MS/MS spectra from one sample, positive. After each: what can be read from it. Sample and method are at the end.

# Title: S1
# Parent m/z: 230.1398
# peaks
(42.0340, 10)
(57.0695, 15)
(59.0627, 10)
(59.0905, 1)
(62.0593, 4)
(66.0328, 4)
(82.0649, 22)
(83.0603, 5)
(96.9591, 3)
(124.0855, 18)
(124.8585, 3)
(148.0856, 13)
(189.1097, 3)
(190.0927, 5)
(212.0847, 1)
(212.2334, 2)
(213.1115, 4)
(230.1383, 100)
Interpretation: The ion is C12H16N5+. Class: Diazines. This scan alone may not settle the call. Estimated probability 0.92. tR 55.6 min.
Assigned peaks: 42.0340: C2H4N+; 57.0695: C4H9+; 66.0328: C4H4N+; 82.0649: C5H8N+; 83.0603: C4H7N2+; 230.1383: precursor

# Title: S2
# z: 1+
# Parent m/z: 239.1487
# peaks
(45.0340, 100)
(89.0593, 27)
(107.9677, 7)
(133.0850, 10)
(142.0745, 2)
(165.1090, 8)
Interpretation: [M+H]+ of C10H22O6; probably pentaethylene glycol, OCCOCCOCCOCCOCCO or a near isomer. Class: Organooxygen compounds. Estimated probability 0.80. tR 55.7 min.
Assigned peaks: 45.0340: C2H5O+; 89.0593: C4H9O2+; 133.0850: C6H13O3+
Possible structures for C10H22O6 [M+H]+ (probability): pentaethylene glycol, OCCOCCOCCOCCOCCO, p=38%; none of these, p=62%

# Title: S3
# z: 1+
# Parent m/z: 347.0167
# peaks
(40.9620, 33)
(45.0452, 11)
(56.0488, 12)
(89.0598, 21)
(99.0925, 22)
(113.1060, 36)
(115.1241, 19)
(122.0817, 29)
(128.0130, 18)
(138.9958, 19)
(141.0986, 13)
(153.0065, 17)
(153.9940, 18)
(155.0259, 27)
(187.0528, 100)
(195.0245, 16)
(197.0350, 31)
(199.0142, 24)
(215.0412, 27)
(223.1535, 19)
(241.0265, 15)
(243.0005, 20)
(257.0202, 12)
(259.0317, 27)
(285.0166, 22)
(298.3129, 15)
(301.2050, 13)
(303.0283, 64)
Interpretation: By mass alone: 122.0817 C4H12NO3+, 89.0598 C4H9O2+, 56.0488 C3H6N+. tR 55.7 min.

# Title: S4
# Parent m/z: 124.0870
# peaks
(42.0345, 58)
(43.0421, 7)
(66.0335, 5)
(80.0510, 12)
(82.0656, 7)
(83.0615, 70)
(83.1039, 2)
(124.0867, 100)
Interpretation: The ion is C6H10N3+. This scan alone may not settle the call. tR 56.3 min.

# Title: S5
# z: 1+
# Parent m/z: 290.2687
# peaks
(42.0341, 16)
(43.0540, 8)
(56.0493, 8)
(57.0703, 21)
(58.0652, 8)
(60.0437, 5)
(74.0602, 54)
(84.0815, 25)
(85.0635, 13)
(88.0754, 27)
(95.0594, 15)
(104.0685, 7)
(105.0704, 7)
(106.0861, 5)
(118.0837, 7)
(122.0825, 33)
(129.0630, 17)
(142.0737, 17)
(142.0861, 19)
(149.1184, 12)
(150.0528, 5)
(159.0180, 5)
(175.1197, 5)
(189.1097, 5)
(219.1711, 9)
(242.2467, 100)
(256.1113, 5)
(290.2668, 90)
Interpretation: Tentative composition C16H36NO3+. Estimated probability 0.86. tR 56.0 min.
Assigned peaks: 42.0341: C2H4N+; 43.0540: C3H7+; 56.0493: C3H6N+; 57.0703: C4H9+; 58.0652: C3H8N+; 60.0437: C2H6NO+; 74.0602: C3H8NO+; 84.0815: C5H10N+; 88.0754: C4H10NO+; 105.0704: C8H9+; 106.0861: C4H12NO2+; 242.2467: C15H32NO+; 290.2668: precursor
Possible structures for C16H32O3 [M+NH4]+ (probability): 16-hydroxypalmitic acid, O=C(O)CCCCCCCCCCCCCCCO, p=26%; none of these, p=74%

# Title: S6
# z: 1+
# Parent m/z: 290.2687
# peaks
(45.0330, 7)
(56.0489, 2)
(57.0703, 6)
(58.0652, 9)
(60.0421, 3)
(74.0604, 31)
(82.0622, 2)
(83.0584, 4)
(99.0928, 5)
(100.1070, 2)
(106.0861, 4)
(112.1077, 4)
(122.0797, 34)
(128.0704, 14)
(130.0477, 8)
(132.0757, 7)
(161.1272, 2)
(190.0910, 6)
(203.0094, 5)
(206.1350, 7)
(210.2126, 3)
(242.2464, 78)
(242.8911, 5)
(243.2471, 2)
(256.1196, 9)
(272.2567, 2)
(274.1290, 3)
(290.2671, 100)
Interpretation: Tentative composition C16H36NO3+. Estimated probability 0.86. tR 56.5 min.
Assigned peaks: 45.0330: C2H5O+; 57.0703: C4H9+; 58.0652: C3H8N+; 74.0604: C3H8NO+; 106.0861: C4H12NO2+; 242.2464: C15H32NO+; 290.2671: precursor

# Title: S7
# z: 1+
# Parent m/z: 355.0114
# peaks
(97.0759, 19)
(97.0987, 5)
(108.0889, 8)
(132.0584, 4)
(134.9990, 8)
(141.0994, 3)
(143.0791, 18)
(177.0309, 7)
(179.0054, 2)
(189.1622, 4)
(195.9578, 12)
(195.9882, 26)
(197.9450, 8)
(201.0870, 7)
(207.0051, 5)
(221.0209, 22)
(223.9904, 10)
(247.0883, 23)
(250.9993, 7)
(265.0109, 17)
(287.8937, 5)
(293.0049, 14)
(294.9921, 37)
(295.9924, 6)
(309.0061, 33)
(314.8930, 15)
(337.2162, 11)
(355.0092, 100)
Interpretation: Tentative composition C15H10ClF2N2O2S+. tR 55.6 min.

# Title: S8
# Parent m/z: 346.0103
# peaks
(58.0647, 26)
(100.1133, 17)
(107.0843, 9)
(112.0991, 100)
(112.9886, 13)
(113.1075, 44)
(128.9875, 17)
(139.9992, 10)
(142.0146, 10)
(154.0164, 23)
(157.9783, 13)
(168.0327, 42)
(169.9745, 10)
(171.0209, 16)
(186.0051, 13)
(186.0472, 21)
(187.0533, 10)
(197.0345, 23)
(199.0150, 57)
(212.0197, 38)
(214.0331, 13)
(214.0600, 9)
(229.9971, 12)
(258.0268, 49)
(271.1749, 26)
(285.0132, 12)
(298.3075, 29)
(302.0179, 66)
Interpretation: By mass alone: 113.1075 C6H13N2+, 58.0647 C3H8N+. tR 55.6 min.

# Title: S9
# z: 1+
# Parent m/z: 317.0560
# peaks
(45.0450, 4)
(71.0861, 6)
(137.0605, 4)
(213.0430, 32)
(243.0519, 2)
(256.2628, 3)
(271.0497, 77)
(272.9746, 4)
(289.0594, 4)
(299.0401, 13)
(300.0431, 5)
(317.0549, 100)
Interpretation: Precursor loses CH2O2 to 271.0497. By mass alone: 71.0861 C5H11+. Ranked ion formulas (unconfirmed): C10H13N4O6S+ 0.40. tR 55.9 min.

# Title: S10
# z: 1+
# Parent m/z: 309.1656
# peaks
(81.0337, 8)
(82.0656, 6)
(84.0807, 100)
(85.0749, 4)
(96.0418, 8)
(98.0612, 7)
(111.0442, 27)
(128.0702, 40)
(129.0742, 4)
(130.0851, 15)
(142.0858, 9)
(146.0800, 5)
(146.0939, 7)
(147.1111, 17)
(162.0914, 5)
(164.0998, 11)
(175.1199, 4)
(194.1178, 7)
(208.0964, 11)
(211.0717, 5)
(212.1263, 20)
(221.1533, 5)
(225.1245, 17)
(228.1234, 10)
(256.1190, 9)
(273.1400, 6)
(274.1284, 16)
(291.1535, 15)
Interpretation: [M+H]+ of C12H24N2O7; a weak lead is fructosyl-lysine, NC(CCCCNCC(=O)C(O)C(O)C(O)CO)C(=O)O or something close to it. Class: Carboxylic acids and derivatives. Estimated probability 0.65. tR 56.2 min.
Assigned peaks: 81.0337: C5H5O+; 82.0656: C5H8N+; 84.0807: C5H10N+; 111.0442: C6H7O2+; 128.0702: C6H10NO2+; 142.0858: C7H12NO2+; 162.0914: C10H12NO+; 194.1178: C11H16NO2+; 208.0964: C11H14NO3+; 211.0717: C9H11N2O4+; 228.1234: C11H18NO4+; 256.1190: C12H18NO5+; 274.1284: C12H20NO6+; 291.1535: C12H23N2O6+
Possible structures for C12H24N2O7 [M+H]+ (probability): fructosyl-lysine, NC(CCCCNCC(=O)C(O)C(O)C(O)CO)C(=O)O, p=39%; none of these, p=61%

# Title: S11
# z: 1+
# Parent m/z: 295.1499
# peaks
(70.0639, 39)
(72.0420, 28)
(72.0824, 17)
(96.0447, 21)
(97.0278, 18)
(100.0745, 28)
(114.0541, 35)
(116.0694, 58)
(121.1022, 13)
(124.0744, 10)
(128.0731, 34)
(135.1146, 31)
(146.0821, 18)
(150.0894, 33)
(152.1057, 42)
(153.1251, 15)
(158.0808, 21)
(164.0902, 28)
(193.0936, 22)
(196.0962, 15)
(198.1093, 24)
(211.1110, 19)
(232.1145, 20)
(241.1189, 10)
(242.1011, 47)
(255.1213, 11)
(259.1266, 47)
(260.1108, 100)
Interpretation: The ion is C11H23N2O7+. This scan alone may not settle the call. tR 56.4 min.

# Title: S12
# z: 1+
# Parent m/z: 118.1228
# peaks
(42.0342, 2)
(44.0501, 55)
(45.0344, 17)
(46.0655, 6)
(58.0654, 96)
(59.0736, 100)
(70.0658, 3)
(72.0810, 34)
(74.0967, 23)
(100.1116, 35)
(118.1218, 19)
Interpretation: Likely N,N-Diethylethanolamine, CCN(CC)CCO (C6H15NO, [M+H]+). Class: Organonitrogen compounds. Estimated probability 0.80. tR 55.9 min.
Assigned peaks: 44.0501: C2H6N+; 45.0344: C2H5O+; 46.0655: C2H8N+; 58.0654: C3H8N+; 72.0810: C4H10N+; 74.0967: C4H12N+; 100.1116: C6H14N+; 118.1218: precursor
Possible structures for C6H15NO [M+H]+ (probability): N,N-Diethylethanolamine, CCN(CC)CCO, p=80%; none of these, p=20%

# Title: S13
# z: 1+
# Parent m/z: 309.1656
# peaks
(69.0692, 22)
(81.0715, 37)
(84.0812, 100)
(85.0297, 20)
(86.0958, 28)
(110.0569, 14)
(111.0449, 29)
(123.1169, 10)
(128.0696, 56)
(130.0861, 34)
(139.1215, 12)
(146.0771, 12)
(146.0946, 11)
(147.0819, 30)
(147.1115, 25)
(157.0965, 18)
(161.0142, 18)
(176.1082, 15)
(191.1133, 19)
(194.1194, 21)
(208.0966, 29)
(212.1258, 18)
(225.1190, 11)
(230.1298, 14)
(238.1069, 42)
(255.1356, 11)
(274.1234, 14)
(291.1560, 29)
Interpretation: Tentatively fructosyl-lysine, NC(CCCCNCC(=O)C(O)C(O)C(O)CO)C(=O)O (C12H24N2O7, [M+H]+). Estimated probability 0.58. tR 55.7 min.
Assigned peaks: 69.0692: C5H9+; 84.0812: C5H10N+; 86.0958: C5H12N+; 111.0449: C6H7O2+; 123.1169: C9H15+; 128.0696: C6H10NO2+; 130.0861: C6H12NO2+; 157.0965: C7H13N2O2+; 208.0966: C11H14NO3+; 238.1069: C12H16NO4+; 291.1560: C12H23N2O6+
Possible structures for C12H24N2O7 [M+H]+ (probability): fructosyl-lysine, NC(CCCCNCC(=O)C(O)C(O)C(O)CO)C(=O)O, p=58%; NCCCCC(NCC1(O)OCC(O)C(O)C1O)C(=O)O, p=4%; none of these, p=38%

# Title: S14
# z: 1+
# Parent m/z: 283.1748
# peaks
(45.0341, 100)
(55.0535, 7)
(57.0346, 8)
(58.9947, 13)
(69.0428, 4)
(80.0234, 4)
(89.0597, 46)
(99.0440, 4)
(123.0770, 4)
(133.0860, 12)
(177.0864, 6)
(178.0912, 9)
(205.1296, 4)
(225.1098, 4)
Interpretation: Tentatively Hexaethylene glycol, OCCOCCOCCOCCOCCOCCO (C12H26O7, [M+H]+). Class: Organooxygen compounds. Estimated probability 0.67. tR 56.4 min.
Assigned peaks: 45.0341: C2H5O+; 55.0535: C4H7+; 89.0597: C4H9O2+; 99.0440: C5H7O2+; 133.0860: C6H13O3+
Possible structures for C12H26O7 [M+H]+ (probability): Hexaethylene glycol, OCCOCCOCCOCCOCCOCCO, p=67%; none of these, p=33%

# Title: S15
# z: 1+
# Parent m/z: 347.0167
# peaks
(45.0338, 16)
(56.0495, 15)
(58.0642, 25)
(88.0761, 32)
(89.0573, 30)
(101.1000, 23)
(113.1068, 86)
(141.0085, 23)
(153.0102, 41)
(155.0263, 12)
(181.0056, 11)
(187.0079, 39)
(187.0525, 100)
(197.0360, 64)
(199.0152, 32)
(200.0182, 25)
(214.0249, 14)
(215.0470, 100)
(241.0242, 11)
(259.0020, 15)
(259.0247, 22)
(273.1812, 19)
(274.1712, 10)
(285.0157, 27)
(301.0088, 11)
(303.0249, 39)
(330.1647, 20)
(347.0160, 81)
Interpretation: Tentative composition C17H8NaO7+. This scan alone may not settle the call. tR 56.3 min.

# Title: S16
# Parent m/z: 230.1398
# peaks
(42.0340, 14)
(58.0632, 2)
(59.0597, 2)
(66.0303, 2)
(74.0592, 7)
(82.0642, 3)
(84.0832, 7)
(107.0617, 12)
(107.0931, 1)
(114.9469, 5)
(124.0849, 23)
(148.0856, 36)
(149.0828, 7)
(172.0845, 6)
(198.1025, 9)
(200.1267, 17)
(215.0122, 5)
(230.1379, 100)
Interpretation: By mass alone: 82.0642 C5H8N+, 74.0592 C3H8NO+, 59.0597 C2H7N2+, 42.0340 C2H4N+. tR 56.1 min.

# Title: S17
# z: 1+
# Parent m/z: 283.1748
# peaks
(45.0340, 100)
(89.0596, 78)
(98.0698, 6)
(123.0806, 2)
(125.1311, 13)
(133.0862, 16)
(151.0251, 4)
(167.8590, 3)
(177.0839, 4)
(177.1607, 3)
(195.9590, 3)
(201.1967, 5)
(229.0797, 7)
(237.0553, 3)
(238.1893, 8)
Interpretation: Likely Hexaethylene glycol, OCCOCCOCCOCCOCCOCCO (C12H26O7, [M+H]+). Class: Organooxygen compounds. This scan alone may not settle the call. Estimated probability 0.81. tR 55.9 min.
Assigned peaks: 45.0340: C2H5O+; 89.0596: C4H9O2+ from *CCOCCO; 133.0862: C6H13O3+ from *CCOCCOCCO
Possible structures for C12H26O7 [M+H]+ (probability): Hexaethylene glycol, OCCOCCOCCOCCOCCOCCO, p=81%; none of these, p=19%

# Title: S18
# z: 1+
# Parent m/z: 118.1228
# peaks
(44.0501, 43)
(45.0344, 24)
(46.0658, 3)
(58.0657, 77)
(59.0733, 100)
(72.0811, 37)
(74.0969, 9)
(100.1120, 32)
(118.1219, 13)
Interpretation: Likely N,N-Diethylethanolamine, CCN(CC)CCO (C6H15NO, [M+H]+). Class: Organonitrogen compounds. Estimated probability 0.80. tR 56.5 min.
Assigned peaks: 44.0501: C2H6N+; 45.0344: C2H5O+; 58.0657: C3H8N+; 72.0811: C4H10N+; 74.0969: C4H12N+; 100.1120: C6H14N+; 118.1219: precursor
Possible structures for C6H15NO [M+H]+ (probability): N,N-Diethylethanolamine, CCN(CC)CCO, p=80%; none of these, p=20%

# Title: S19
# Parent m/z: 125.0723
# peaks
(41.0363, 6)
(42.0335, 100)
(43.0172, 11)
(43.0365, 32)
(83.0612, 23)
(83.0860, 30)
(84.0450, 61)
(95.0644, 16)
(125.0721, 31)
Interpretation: Precursor loses C2H2O to 83.0612. By mass alone: 84.0450 C4H6NO+, 83.0612 C4H7N2+, 43.0172 C2H3O+, 42.0335 C2H4N+. tR 56.0 min.

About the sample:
Organism or sample type: Homo sapiens
Mass spectrometer: 6545 Q-TOF LC/MS
Dose: 10 uL injection
Title: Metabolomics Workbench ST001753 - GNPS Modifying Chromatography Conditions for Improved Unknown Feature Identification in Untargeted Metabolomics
